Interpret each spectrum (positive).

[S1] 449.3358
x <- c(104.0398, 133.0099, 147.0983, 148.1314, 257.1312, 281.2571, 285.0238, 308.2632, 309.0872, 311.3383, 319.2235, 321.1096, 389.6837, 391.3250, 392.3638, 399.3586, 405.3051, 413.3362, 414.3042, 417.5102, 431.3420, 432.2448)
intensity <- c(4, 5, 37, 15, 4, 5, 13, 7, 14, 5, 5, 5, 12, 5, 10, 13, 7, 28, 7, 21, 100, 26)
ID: Ion formula probably C26H45N2O4+. A better scan would help confirm this. Much of the strong signal is not assigned to this ion. tR 11.5 min.

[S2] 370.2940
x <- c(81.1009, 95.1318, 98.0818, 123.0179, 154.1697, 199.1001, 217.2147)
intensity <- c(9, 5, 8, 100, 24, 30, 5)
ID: Ion formula probably C21H40NO4+. A better scan would help confirm this. Much of the strong signal is not assigned to this ion. tR 10.9 min.

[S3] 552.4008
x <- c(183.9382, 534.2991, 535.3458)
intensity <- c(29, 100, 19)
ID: Ion formula C28H59NO7P+; adduct and structure open. A better scan would help confirm this. Much of the strong signal is not assigned to this ion. tR 11.0 min.

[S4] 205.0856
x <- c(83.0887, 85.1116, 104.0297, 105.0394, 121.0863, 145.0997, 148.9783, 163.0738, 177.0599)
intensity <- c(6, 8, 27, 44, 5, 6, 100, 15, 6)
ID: Ion formula probably C12H13O3+. A better scan would help confirm this. Much of the strong signal is not assigned to this ion. tR 10.7 min.

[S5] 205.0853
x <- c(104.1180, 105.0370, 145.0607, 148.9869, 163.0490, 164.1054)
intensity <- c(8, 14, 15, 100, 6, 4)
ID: Ion formula probably C12H13O3+. A better scan would help confirm this. Much of the strong signal is not assigned to this ion. tR 12.6 min.

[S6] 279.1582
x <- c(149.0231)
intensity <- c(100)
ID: Tentatively Dibutyl phthalate, CCCCOC(=O)c1ccccc1C(=O)OCCCC or a related isomer (C16H22O4, [M+H]+). Likely class: Benzene and substituted derivatives. tR 12.4 min.
Assigned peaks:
m/z 149.0231 C8H5O3+ (loss of C8H18O)
Ranked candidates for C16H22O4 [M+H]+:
Dibutyl phthalate, CCCCOC(=O)c1ccccc1C(=O)OCCCC: 51%
Diisobutyl phthalate, CC(C)COC(=O)c1ccccc1C(=O)OCC(C)C: 7%
MEHP, CCCCC(CC)COC(=O)c1ccccc1C(=O)O: 5%
other: 37%

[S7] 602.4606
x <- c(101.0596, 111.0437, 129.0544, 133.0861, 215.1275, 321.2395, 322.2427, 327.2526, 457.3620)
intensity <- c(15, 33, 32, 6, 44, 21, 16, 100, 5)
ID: C33H64NO8+; most likely C33H60O8 as [M+NH4]+. No structure assigned. tR 11.7 min.
Assigned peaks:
m/z 101.0596 C5H9O2+
m/z 111.0437 C6H7O2+
m/z 129.0544 C6H9O3+
m/z 215.1275 C11H19O4+
m/z 327.2526 C19H35O4+

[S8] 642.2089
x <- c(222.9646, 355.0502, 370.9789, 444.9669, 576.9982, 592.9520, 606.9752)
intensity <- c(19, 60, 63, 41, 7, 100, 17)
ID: Likely siloxane background ion. A better scan would help confirm this. tR 12.9 min.

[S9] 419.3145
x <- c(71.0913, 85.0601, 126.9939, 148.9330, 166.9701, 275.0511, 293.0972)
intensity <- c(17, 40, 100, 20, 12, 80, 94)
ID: Ion formula C26H43O4+; adduct and structure open. A better scan would help confirm this. Much of the strong signal is not assigned to this ion. tR 12.6 min.

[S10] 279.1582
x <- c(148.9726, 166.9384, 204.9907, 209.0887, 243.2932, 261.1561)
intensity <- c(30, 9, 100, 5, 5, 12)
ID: Ion formula C16H23O4+; adduct and structure open. A better scan would help confirm this. Much of the strong signal is not assigned to this ion. tR 11.1 min.

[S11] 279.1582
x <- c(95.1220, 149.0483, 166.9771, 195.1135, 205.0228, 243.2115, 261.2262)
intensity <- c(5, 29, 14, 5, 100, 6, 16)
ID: Ion formula C16H23O4+; adduct and structure open. A better scan would help confirm this. Much of the strong signal is not assigned to this ion. tR 11.5 min.

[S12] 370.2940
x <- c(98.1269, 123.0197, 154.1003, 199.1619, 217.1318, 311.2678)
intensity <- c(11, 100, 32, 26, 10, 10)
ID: Ion formula probably C21H40NO4+. Much of the strong signal is not assigned to this ion. tR 12.4 min.

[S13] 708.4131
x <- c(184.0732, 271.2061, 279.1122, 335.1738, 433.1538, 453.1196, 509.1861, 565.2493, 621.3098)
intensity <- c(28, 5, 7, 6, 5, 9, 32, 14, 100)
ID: Candidate ion formulas, none certain: C38H64NO7P2+, score 0.22. tR 11.8 min.

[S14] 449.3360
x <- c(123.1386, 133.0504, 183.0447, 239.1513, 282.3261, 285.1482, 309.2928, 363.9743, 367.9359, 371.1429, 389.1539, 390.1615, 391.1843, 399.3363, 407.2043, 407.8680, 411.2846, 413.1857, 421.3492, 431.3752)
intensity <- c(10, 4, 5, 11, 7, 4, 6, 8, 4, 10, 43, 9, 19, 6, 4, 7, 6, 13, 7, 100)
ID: Ion formula probably C26H45N2O4+. A better scan would help confirm this. Much of the strong signal is not assigned to this ion. tR 11.1 min.

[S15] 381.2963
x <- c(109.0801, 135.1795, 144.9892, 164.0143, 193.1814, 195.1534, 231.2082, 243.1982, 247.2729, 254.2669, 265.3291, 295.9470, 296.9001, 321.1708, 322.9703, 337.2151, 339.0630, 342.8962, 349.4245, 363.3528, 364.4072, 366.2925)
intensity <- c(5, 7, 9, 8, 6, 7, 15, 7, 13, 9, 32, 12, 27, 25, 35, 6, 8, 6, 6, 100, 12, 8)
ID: Ion formula probably C21H42NaO4+. A better scan would help confirm this. tR 11.7 min.

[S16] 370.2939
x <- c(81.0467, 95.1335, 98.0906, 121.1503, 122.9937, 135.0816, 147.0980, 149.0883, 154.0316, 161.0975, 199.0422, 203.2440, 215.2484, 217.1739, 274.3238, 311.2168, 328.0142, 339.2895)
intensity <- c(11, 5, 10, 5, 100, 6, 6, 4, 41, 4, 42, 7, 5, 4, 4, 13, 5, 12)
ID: Ion formula probably C21H40NO4+. tR 11.8 min.

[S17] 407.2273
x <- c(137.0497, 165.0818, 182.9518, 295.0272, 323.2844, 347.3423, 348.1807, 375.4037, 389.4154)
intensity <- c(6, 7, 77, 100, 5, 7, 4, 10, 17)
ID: Ion formula probably C20H39O4S2+. A better scan would help confirm this. Much of the strong signal is not assigned to this ion. tR 11.3 min.

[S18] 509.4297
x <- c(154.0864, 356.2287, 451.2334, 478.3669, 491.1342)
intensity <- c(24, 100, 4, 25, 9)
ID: Ion formula probably C30H57N2O4+. A better scan would help confirm this. tR 11.1 min.

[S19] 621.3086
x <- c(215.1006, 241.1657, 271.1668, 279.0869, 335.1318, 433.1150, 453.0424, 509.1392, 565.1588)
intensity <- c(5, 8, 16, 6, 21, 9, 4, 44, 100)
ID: Ion formula C33H51O7P2+; adduct and structure open. A better scan would help confirm this. Much of the strong signal is not assigned to this ion. tR 11.8 min.

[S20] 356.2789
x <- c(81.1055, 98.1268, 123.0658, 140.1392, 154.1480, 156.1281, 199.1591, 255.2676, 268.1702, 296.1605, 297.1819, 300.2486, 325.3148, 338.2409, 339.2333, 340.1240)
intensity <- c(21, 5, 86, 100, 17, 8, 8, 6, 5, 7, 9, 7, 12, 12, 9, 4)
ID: Ion formula C20H38NO4+; adduct and structure open. A better scan would help confirm this. Much of the strong signal is not assigned to this ion. tR 10.7 min.

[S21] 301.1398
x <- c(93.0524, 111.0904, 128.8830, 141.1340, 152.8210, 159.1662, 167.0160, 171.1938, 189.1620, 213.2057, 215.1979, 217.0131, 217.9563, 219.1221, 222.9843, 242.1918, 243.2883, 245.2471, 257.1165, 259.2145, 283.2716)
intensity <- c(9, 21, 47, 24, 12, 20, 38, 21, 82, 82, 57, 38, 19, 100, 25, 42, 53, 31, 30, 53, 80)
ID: Ion formula probably C16H22NaO4+. A better scan would help confirm this. tR 10.9 min.

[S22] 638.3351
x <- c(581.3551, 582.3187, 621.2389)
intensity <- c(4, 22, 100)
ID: Ion formula probably C33H54NO7P2+. Another ion of the same compound would help confirm this. Much of the strong signal is not assigned to this ion. tR 11.9 min.

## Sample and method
Organism or sample type: Homo sapiens
Acquired on: LTQ Velos ETD
This injection: method: LC-MS/MS lipidomics positive mode; clinical group: undiagnosed disease network participant (proband or relative); material: blood plasma
Data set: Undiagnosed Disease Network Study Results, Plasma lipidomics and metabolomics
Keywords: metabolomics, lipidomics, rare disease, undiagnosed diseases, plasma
